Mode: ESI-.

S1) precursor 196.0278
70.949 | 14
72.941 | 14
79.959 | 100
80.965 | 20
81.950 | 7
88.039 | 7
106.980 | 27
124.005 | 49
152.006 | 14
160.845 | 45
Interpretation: C5H10NO5S-; most likely C5H11NO5S as [M-H]-. No structure assigned. Much of the strong signal is not assigned to this ion. RT 221 s.

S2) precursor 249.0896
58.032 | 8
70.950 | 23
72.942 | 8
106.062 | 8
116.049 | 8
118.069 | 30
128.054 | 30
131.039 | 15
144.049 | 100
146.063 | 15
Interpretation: Best ion formula, uncertain: C12H13N2O4-. This scan alone may not settle the call. Much of the strong signal is not assigned to this ion. RT 216 s.

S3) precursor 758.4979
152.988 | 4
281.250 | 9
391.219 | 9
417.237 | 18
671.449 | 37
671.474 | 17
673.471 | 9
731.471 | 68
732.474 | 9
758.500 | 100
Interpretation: C40H73NO10P-; most likely C40H74NO10P as [M-H]-. No structure assigned. Confidence 0.78. RT 195 s.
Peak formulas, by exact mass: 281.250 = C18H33O2-; 417.237 = C21H38O6P-; 758.500 = C40H73NO10P- (precursor)

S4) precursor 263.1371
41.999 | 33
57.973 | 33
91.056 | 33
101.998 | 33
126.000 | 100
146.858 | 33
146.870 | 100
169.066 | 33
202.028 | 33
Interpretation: Best ion formula, uncertain: C14H19N2O3-. This scan alone may not settle the call. Much of the strong signal is not assigned to this ion. The spectrum may be mixed. RT 203 s.

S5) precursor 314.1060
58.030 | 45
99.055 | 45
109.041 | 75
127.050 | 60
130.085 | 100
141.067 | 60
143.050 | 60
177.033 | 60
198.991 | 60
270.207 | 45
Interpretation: Best ion formula, uncertain: C17H16NO5-. This scan alone may not settle the call. RT 220 s.

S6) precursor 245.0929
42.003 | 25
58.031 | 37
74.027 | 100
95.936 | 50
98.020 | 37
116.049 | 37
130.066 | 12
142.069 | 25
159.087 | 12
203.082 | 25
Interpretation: The ion is C13H13N2O3-. This scan alone may not settle the call. Much of the strong signal is not assigned to this ion. RT 196 s.

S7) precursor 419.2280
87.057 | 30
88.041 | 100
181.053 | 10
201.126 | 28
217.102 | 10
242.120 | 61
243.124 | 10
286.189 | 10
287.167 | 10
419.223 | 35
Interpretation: C21H31N4O5-; most likely C21H32N4O5 as [M-H]-. No structure assigned. This scan alone may not settle the call. Confidence 0.89. RT 218 s.
Peak formulas, by exact mass: 87.057 = C3H7N2O-; 88.041 = C3H6NO2-; 201.126 = C9H17N2O3-; 217.102 = C17H13-; 242.120 = C15H16NO2-; 287.167 = C18H23O3-
Possible structures for C21H32N4O5 [M-H]- (probability): CC(C)CC(NC(=O)C(Cc1ccccc1)NC(=O)C(C)N)C(=O)NC(C)C(=O)O (in silico) 10%; CCC(C)C(NC(=O)C(Cc1ccccc1)NC(=O)C(C)N)C(=O)NC(C)C(=O)O (in silico) 4%; something else 86%

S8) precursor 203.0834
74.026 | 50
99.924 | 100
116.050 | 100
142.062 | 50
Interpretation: The ion is C11H11N2O2-. Class: Indoles and derivatives. Confidence 1.00. RT 208 s.
Peak formulas, by exact mass: 74.026 = C2H4NO2-; 116.050 = C8H6N-

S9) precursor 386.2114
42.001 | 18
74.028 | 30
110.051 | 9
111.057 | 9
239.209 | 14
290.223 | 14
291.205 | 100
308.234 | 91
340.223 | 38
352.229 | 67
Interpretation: C18H32N3O4S-; most likely C18H33N3O4S as [M-H]-. No structure assigned. Confidence 0.87. RT 198 s.
Peak formulas, by exact mass: 111.057 = C5H7N2O-; 290.223 = C17H28N3O-; 291.205 = C17H27N2O2-; 308.234 = C17H30N3O2-; 340.223 = C17H30N3O4-

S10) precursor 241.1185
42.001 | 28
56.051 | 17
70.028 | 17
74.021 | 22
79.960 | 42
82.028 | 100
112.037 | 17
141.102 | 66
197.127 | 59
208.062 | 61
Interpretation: The ion is C11H17N2O4-. RT 221 s.

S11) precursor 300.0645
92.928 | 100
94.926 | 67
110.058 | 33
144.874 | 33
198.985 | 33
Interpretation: Likely inorganic or metal-containing ion. Confidence 0.65. The spectrum may be mixed. RT 197 s.

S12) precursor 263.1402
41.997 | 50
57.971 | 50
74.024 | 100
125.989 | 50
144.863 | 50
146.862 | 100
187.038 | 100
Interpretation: The ion is C14H19N2O3-. This scan alone may not settle the call. Much of the strong signal is not assigned to this ion. The spectrum may be mixed. RT 203 s.

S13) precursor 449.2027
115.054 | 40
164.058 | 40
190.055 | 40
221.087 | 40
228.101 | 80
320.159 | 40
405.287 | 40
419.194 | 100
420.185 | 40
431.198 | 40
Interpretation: Losses from the precursor: CH2O to 419.194, C5H7NO3 to 320.159. RT 220 s.

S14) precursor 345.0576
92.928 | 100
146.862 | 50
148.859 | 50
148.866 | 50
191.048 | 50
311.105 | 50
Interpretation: Likely inorganic or metal-containing ion. Confidence 0.65. RT 210 s.

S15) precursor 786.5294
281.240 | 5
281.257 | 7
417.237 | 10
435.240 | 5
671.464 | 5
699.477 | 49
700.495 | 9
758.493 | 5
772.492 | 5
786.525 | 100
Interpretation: Best ion formula, uncertain: C42H77NO10P-. RT 196 s.

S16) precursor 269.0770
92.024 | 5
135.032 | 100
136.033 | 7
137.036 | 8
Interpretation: Tentative formulas, best first: C11H13N2O6- (83% of fragment height). Top candidate: [M-H]- of C11H14N2O6. RT 212 s.

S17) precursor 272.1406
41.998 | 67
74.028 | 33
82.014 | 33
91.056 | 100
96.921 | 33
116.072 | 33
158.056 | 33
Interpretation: Best ion formula, uncertain: C15H18N3O2-. Confidence 0.51. RT 203 s.
Peak formulas, by exact mass: 41.998 = CNO-; 91.056 = C7H7-; 116.072 = C5H10NO2-

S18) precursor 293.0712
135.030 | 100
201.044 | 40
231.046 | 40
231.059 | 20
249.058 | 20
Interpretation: Tentative formulas, best first: C12H13N4O3S- (100% of fragment height). Top candidate: [M-H]- of C12H14N4O3S. If C12H13N4O3S-: peaks explained: 201.044 C6H9N4O2S-, 135.030 C5H3N4O-. RT 214 s.

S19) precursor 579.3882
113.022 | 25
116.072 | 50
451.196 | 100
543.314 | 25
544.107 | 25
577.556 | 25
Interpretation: Best ion formula, uncertain: C33H55O8-. This scan alone may not settle the call. RT 204 s.

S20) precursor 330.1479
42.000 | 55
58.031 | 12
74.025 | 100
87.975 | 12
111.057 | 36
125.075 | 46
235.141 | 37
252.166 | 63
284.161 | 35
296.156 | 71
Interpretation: C14H24N3O4S-; most likely C14H25N3O4S as [M-H]-. No structure assigned. Confidence 0.76. RT 218 s.
Peak formulas, by exact mass: 42.000 = CNO-; 58.031 = C2H4NO-; 74.025 = C2H4NO2-; 111.057 = C5H7N2O-; 284.161 = C13H22N3O4-

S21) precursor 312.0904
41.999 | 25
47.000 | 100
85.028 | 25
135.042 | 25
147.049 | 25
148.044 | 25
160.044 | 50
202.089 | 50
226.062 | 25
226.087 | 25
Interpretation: Best ion formula, uncertain: C17H14NO5-. Another ion of the same compound would help confirm this. Confidence 0.67. RT 198 s.
Peak formulas, by exact mass: 41.999 = CNO-; 226.087 = C14H12NO2-

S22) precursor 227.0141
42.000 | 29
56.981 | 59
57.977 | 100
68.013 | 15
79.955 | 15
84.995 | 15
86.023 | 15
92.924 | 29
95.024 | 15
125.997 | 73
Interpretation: C8H7N2O4S-; most likely C8H8N2O4S as [M-H]-. No structure assigned. This scan alone may not settle the call. Confidence 0.88. RT 198 s.
Peak formulas, by exact mass: 42.000 = CNO-; 56.981 = C2HS-; 57.977 = CNS-; 68.013 = C3H2NO-; 86.023 = C3H4NO2-; 95.024 = C4H3N2O-

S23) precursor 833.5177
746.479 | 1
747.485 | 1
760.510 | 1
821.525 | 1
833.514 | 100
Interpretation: Best ion formula, uncertain: C43H78O13P-. This scan alone may not settle the call. Confidence 0.72. RT 200 s.

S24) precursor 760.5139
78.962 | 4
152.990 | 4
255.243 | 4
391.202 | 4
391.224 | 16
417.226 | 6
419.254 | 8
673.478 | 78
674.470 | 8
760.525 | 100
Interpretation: C40H75NO10P-; most likely C40H76NO10P as [M-H]-. No structure assigned. This scan alone may not settle the call. Confidence 0.92. RT 198 s.
Peak formulas, by exact mass: 391.202 = C22H32O4P-; 419.254 = C21H40O6P-; 673.478 = C37H70O8P-

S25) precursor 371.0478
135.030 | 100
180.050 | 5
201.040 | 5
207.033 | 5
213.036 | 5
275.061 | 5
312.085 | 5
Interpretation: Tentative formulas, best first: C13H15N4O5S2- (95% of fragment height). RT 212 s.

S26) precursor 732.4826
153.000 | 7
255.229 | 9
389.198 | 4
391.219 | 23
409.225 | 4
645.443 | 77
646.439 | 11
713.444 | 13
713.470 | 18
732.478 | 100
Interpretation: The ion is C38H71NO10P-. RT 198 s.

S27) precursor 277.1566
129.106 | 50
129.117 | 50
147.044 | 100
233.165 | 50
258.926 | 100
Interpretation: Tentatively H-Leu-Phe-OH, CC(C)CC(N)C(=O)NC(Cc1ccccc1)C(=O)O or a related isomer (C15H22N2O3, [M-H]-). Class: Carboxylic acids and derivatives. Confidence 0.51. RT 198 s.
Peak formulas, by exact mass: 147.044 = C9H7O2-; 233.165 = C14H21N2O-
Possible structures for C15H22N2O3 [M-H]- (probability): H-Leu-Phe-OH, CC(C)CC(N)C(=O)NC(Cc1ccccc1)C(=O)O 51%; H-Ile-Phe, CCC(C)C(N)C(=O)NC(Cc1ccccc1)C(=O)O 14%; something else 35%

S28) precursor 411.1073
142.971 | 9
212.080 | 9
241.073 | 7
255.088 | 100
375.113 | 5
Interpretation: Likely Riboflavin, Cc1cc2nc3c(=O)[nH]c(=O)nc-3n(CC(O)C(O)C(O)CO)c2cc1C (C17H20N4O6, [M+Cl]-). Confidence 0.71. RT 207 s.
Possible structures for C17H20N4O6 [M+Cl]- (probability): Riboflavin, Cc1cc2nc3c(=O)[nH]c(=O)nc-3n(CC(O)C(O)C(O)CO)c2cc1C 71%; Cc1cc2nc(-c3nnco3)c(=O)n(CC(O)C(O)C(O)CO)c2cc1C 7%; Cc1cc(CC(O)C(O)C(O)CO)c2nc3[nH]c(=O)[nH]c(=O)c3nc2c1C 5%; Cc1cc2nc3[nH]c(=O)n(CC(O)C(O)C(O)CO)c(=O)c3nc2cc1C 5%; Cc1cccc2c1nc1c(=O)n(C)c(=O)nc-1n2CC(O)C(O)C(O)CO 4%; something else 8%

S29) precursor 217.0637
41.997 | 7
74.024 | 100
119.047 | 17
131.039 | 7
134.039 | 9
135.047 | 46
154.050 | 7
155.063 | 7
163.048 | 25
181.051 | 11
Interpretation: C8H13N2O3S-; most likely C8H14N2O3S as [M-H]-. No structure assigned. This scan alone may not settle the call. Confidence 0.91. RT 218 s.
Peak formulas, by exact mass: 41.997 = CNO-; 74.024 = C2H4NO2-; 119.047 = C3H7N2O3-; 135.047 = C8H7O2-; 154.050 = C7H8NO3-; 155.063 = C7H11N2S-
Possible structures for C8H14N2O3S [M-H]- (probability): CC1(C)SCNC1C(=O)NCC(=O)O (in silico) 13%; something else 87%

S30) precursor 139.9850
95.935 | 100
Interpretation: C2H6NO2S2-; most likely C2H7NO2S2 as [M-H]-. No structure assigned. This scan alone may not settle the call. Confidence 0.93. RT 197 s.
Possible structures for C2H7NO2S2 [M-H]- (probability): [hydroxysulfonothioyl(methyl)amino]methane, CN(C)S(=O)(O)=S 46%; Thiotaurine, NCCS(=O)(O)=S 11%; (hydroxysulfonothioylamino)ethane, CCNS(=O)(O)=S 4%; something else 39%

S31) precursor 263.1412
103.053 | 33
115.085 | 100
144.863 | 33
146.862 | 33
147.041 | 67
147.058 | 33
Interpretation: Best ion formula, uncertain: C14H19N2O3-. Much of the strong signal is not assigned to this ion. RT 211 s.

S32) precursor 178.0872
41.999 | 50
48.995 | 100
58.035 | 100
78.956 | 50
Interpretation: Best ion formula, uncertain: C10H12NO2-. Much of the strong signal is not assigned to this ion. RT 220 s.

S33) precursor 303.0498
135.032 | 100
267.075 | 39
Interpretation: Likely Inosine, O=c1nc[nH]c2c1ncn2C1OC(CO)C(O)C1O (C10H12N4O5, [M+Cl]-). Confidence 0.78. RT 207 s.
Peak formulas, by exact mass: 267.075 = C10H11N4O5-
Possible structures for C10H12N4O5 [M+Cl]- (probability): Inosine, O=c1nc[nH]c2c1ncn2C1OC(CO)C(O)C1O 78%; something else 22%

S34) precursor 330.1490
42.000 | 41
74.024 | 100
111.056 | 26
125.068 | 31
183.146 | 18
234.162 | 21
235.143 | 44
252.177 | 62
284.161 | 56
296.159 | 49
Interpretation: C14H24N3O4S-; most likely C14H25N3O4S as [M-H]-. No structure assigned. Confidence 0.76. RT 219 s.
Peak formulas, by exact mass: 42.000 = CNO-; 74.024 = C2H4NO2-; 111.056 = C5H7N2O-; 235.143 = C13H19N2O2-; 284.161 = C13H22N3O4-; 296.159 = C14H22N3O4-

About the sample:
Source: Homo sapiens
MS platform: ABI Sciex 6600 TripleTOF
Study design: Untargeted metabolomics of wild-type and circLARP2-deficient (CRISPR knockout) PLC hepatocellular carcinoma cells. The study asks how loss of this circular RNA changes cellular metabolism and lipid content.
Material: Cultured cells
Strain: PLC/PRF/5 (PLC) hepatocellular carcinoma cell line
Genotype: circLARP2 knockout
This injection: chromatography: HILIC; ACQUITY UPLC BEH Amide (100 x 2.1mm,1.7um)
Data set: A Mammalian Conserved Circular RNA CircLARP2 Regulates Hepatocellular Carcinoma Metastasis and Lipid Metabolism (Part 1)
